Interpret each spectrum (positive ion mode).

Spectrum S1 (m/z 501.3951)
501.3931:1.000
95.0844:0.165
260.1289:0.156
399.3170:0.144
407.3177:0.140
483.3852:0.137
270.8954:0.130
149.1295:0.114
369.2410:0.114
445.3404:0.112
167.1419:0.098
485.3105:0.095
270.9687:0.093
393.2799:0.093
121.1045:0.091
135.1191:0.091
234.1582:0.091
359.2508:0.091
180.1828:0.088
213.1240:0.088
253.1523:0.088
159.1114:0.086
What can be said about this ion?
Ion formula probably C32H53O4+. A better scan would help confirm this. RT 5.0 min.

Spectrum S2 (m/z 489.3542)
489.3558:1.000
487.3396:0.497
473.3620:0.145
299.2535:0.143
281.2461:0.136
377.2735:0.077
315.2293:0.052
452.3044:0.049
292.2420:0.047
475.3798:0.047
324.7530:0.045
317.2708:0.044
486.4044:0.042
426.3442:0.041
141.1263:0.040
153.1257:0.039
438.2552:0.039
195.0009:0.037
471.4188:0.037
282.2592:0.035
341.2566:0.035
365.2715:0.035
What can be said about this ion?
The ion is C30H49O5+. A better scan would help confirm this. RT 5.0 min.

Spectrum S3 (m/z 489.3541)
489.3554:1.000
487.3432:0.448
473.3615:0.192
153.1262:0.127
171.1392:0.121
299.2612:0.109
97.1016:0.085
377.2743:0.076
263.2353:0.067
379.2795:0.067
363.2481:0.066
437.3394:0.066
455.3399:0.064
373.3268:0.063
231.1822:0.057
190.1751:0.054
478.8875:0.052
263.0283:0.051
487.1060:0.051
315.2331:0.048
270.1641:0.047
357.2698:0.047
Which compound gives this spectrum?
The ion is C30H49O5+. A better scan would help confirm this. RT 5.1 min.

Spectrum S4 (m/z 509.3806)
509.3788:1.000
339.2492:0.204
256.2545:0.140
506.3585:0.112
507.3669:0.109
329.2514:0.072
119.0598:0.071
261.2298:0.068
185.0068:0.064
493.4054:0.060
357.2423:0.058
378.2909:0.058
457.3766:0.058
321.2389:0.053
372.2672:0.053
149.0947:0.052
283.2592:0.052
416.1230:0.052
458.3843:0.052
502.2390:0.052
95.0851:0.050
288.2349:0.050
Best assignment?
Ion formula probably C30H53O6+. A better scan would help confirm this. RT 5.1 min.

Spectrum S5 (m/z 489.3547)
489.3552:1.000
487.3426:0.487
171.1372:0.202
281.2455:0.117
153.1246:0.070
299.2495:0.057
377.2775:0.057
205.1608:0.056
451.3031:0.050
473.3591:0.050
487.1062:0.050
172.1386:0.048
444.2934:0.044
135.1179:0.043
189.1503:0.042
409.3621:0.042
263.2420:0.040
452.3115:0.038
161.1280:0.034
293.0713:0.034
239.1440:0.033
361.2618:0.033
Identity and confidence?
The ion is C30H49O5+. A better scan would help confirm this. RT 5.1 min.

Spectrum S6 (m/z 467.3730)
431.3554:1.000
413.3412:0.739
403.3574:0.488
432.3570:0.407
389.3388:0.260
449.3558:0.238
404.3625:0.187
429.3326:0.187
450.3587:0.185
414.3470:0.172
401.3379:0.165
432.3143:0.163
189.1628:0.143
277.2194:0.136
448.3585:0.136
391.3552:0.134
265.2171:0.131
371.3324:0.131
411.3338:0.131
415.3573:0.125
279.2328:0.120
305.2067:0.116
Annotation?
Ion formula probably C28H51O5+. RT 5.1 min.
Peaks: 189.1628 = C14H21+; 265.2171 = C17H29O2+; 279.2328 = C18H31O2+; 371.3324 = C26H43O+ loss of C2H8O4; 389.3388 = C26H45O2+ loss of C2H6O3; 391.3552 = C26H47O2+ loss of C2H4O3; 401.3379 = C27H45O2+ loss of CH6O3; 403.3574 = C27H47O2+ loss of CH2O2 + H2O; 413.3412 = C28H45O2+ loss of 3 H2O; 449.3558 = C28H49O4+ loss of H2O

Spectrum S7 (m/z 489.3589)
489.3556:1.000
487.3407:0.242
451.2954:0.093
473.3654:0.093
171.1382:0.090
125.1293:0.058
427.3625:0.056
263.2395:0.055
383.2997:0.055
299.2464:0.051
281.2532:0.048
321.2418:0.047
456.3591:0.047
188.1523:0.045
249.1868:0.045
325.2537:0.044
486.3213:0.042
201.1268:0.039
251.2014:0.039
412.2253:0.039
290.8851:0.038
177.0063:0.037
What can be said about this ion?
The ion is C30H49O5+. A better scan would help confirm this. RT 5.1 min.

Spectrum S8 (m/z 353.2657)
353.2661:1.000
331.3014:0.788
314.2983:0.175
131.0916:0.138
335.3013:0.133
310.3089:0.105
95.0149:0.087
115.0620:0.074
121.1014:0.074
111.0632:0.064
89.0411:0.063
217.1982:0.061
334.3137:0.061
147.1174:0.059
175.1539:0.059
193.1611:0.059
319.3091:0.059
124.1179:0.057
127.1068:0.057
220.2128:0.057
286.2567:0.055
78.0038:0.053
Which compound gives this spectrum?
The ion is C19H38NaO4+. Another ion of the same compound would help confirm this. Some main peaks are unassigned, so the spectrum may be mixed. RT 5.2 min.

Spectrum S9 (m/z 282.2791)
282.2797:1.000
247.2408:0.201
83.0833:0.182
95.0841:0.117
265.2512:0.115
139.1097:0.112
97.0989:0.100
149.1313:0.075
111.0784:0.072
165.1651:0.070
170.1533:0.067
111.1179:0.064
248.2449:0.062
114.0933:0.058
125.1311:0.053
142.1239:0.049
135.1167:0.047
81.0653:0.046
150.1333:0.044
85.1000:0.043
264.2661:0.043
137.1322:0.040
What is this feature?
A weak lead: FA 18:1 amide, C18H35NO, [M+H]+. RT 5.2 min.
Peaks: 83.0833 = C6H11+; 85.1000 = C6H13+; 95.0841 = C7H11+; 97.0989 = C7H13+; 111.0784 = C7H11O+; 111.1179 = C8H15+; 125.1311 = C9H17+; 135.1167 = C10H15+; 137.1322 = C10H17+; 139.1097 = C9H15O+; 149.1313 = C11H17+; 170.1533 = C10H20NO+; 247.2408 = C18H31+ loss of H2O + NH3; 264.2661 = C18H34N+ loss of H2O; 265.2512 = C18H33O+ loss of NH3; 282.2797 = precursor

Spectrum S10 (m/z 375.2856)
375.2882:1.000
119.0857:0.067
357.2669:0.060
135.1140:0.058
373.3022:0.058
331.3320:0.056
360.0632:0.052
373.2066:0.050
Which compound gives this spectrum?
Ion formula probably C22H40NaO3+. Another ion of the same compound would help confirm this. RT 5.2 min.

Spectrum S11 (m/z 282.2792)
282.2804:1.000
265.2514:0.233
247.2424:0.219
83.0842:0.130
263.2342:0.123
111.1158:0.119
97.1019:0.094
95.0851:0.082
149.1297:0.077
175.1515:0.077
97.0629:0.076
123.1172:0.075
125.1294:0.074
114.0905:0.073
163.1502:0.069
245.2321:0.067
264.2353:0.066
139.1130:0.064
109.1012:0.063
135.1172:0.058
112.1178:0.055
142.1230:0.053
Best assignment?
Probably FA 18:1 amide, C18H35NO, as [M+H]+. RT 5.2 min.
Peaks: 83.0842 = C6H11+; 95.0851 = C7H11+; 97.0629 = C6H9O+; 97.1019 = C7H13+; 109.1012 = C8H13+; 111.1158 = C8H15+; 114.0905 = C6H12NO+; 123.1172 = C9H15+; 135.1172 = C10H15+; 142.1230 = C8H16NO+; 247.2424 = C18H31+ loss of H2O + NH3; 265.2514 = C18H33O+ loss of NH3; 282.2804 = precursor

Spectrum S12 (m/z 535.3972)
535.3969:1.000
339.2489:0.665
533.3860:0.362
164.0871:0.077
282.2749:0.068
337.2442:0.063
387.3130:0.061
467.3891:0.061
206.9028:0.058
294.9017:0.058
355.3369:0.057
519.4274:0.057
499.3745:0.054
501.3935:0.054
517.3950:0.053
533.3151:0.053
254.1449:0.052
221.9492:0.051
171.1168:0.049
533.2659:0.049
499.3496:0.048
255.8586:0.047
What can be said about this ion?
Ion formula probably C32H55O6+. A better scan would help confirm this. RT 5.2 min.
Peaks: 171.1168 = C13H15+; 339.2489 = C20H35O4+; 355.3369 = C26H43+; 387.3130 = C22H43O5+; 499.3745 = C32H51O4+ loss of 2 H2O; 535.3969 = precursor

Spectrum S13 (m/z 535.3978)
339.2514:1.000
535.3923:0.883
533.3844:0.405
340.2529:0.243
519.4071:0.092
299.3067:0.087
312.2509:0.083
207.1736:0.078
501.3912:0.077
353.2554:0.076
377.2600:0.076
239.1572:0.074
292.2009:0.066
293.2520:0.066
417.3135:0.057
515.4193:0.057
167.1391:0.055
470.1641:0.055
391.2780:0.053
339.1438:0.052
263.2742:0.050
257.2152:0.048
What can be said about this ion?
Ion formula probably C32H55O6+. A better scan would help confirm this. RT 5.3 min.
Peaks: 207.1736 = C14H23O+; 263.2742 = C19H35+; 339.2514 = C20H35O4+; 391.2780 = C24H39O4+; 417.3135 = C30H41O+; 535.3923 = precursor

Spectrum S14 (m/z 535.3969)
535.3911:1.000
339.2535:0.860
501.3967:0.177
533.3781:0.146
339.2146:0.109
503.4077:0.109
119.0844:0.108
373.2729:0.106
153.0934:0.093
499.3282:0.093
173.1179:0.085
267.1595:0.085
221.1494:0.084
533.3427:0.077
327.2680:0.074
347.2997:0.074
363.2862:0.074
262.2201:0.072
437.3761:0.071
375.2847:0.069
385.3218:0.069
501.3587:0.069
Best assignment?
Ion formula probably C32H55O6+. A better scan would help confirm this. RT 5.3 min.
Peaks: 119.0844 = C9H11+; 173.1179 = C9H17O3+; 267.1595 = C15H23O4+; 327.2680 = C23H35O+; 339.2146 = C19H31O5+; 339.2535 = C20H35O4+; 363.2862 = C23H39O3+; 373.2729 = C24H37O3+; 375.2847 = C24H39O3+; 437.3761 = C31H49O+ loss of CH6O5; 501.3587 = C31H49O5+ loss of CH6O; 535.3911 = precursor

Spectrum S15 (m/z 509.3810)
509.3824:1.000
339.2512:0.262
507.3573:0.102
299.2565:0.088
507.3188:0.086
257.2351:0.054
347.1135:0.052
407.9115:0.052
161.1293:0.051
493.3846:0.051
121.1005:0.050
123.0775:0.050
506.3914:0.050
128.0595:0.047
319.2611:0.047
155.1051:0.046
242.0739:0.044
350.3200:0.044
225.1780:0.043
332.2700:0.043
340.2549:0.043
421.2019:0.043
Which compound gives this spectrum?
Ion formula probably C30H53O6+. A better scan would help confirm this. RT 5.3 min.

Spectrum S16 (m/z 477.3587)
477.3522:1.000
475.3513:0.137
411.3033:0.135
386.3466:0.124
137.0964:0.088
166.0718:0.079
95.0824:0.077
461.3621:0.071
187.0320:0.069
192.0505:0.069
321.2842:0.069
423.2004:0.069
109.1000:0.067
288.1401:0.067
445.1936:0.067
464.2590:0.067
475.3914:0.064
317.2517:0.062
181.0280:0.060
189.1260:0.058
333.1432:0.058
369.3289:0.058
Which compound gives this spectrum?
Ion formula probably C29H49O5+. A better scan would help confirm this. RT 5.3 min.

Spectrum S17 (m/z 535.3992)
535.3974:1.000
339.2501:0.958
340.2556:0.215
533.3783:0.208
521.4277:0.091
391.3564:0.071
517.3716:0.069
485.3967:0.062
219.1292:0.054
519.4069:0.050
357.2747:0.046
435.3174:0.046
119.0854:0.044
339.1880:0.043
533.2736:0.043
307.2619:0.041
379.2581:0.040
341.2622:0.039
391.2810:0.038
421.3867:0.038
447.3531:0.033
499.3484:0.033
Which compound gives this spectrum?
Ion formula probably C32H55O6+. A better scan would help confirm this. RT 5.3 min.
Peaks: 119.0854 = C9H11+; 307.2619 = C20H35O2+; 339.2501 = C20H35O4+; 357.2747 = C24H37O2+; 391.2810 = C24H39O4+; 391.3564 = C26H47O2+; 535.3974 = precursor

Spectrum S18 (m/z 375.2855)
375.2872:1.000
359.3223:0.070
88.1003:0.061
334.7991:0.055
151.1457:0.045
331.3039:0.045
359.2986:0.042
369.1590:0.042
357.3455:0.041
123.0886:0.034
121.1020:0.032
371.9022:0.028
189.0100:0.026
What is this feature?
Ion formula probably C22H40NaO3+. Another ion of the same compound would help confirm this. RT 5.3 min.

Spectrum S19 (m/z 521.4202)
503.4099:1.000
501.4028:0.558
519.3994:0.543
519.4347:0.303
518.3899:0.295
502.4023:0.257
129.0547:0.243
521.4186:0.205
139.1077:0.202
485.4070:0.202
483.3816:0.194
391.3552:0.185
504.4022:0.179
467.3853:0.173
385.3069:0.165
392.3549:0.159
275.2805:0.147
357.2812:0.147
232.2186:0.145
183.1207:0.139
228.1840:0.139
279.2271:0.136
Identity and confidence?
Ion formula probably C32H57O5+. A better scan would help confirm this. Some main peaks are unassigned, so the spectrum may be mixed. RT 5.3 min.

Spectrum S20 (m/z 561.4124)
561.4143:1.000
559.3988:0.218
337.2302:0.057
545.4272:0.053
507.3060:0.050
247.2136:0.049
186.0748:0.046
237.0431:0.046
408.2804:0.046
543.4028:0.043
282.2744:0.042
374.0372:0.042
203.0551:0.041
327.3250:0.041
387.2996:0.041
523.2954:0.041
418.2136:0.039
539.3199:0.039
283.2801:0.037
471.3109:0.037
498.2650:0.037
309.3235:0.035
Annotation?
Ion formula probably C32H58NaO6+. A better scan would help confirm this. RT 5.3 min.

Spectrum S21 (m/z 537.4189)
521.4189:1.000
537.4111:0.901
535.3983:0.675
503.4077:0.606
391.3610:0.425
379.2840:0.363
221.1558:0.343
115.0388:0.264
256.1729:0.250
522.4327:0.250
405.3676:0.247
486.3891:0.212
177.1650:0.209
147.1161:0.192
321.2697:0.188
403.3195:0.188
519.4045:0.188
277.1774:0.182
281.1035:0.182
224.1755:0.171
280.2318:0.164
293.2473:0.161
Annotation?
Losses from the precursor: H2O to 519.4045, C6H10O4 to 391.3610. No formula scored well. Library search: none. RT 5.4 min.

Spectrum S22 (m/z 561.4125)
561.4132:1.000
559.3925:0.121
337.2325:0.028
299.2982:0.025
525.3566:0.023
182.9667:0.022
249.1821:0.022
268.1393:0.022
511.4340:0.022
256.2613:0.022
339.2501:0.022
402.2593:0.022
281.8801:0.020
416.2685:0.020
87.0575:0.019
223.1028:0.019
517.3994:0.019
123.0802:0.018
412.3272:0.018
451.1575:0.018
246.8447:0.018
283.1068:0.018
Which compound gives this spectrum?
Ion formula probably C32H58NaO6+. A better scan would help confirm this. RT 5.4 min.

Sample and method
Source: Homo sapiens
Acquired on: maXis
Preparation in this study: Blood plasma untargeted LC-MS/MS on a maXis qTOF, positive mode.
Time: 240 min after dosing
Treatment: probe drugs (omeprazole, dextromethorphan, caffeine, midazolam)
Material: blood plasma
Method: LC-MS/MS positive mode maXis
Clinical group: after antibiotics
Dataset: INN - Drug Metabolism Blood
Tags: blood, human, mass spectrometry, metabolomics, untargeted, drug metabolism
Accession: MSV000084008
